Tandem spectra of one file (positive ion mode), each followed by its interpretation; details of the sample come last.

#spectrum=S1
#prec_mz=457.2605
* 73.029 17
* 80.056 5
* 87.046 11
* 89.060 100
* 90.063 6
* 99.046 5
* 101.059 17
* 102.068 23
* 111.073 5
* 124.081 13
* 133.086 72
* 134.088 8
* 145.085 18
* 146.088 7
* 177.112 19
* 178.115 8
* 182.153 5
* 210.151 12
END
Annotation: Fragments with one fitting formula: 133.086 C6H13O3+, 89.060 C4H9O2+. Possible markers: 133.086 (polyethylene glycol unit), 89.060 (polyethylene glycol unit). RT 253 s.

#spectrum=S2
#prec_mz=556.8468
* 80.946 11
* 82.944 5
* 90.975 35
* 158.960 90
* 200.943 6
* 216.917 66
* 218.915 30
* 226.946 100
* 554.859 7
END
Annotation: Likely inorganic or metal-containing ion. Estimated probability 0.80. RT 643 s.

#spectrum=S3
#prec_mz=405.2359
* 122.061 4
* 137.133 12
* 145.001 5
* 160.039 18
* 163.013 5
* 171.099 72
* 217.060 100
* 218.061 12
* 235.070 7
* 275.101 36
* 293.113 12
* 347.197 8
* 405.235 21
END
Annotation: Likely formula C18H39O6P ([M+Na]+, ion C18H39NaO6P+). Estimated probability 0.77. RT 379 s.
Peaks: 137.133: C10H17+; 163.013: C3H9NaO4P+; 171.099: C7H16NaO3+; 217.060: C7H15NaO4P+ (C11H24O2 lost); 235.070: C7H17NaO5P+ (C11H22O lost); 275.101: C10H21NaO5P+ (C8H18O lost); 405.235: C18H39NaO6P+ (precursor)

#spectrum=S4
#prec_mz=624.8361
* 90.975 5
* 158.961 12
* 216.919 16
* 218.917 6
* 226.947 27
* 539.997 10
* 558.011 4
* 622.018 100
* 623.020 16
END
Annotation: Likely inorganic or metal-containing ion. Estimated probability 0.80. RT 675 s.

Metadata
Source given for the study: Marine Sediment
Instrument: impact
Study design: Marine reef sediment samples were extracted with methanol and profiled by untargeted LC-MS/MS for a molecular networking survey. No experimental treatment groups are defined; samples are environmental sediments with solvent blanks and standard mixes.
Run details: method: C18 RP-UHPLC, positive mode, Bruker maXis Impact; material: marine reef sediment; extract: 50% methanol
Dataset: SEED Sediment Samples Dec 2018
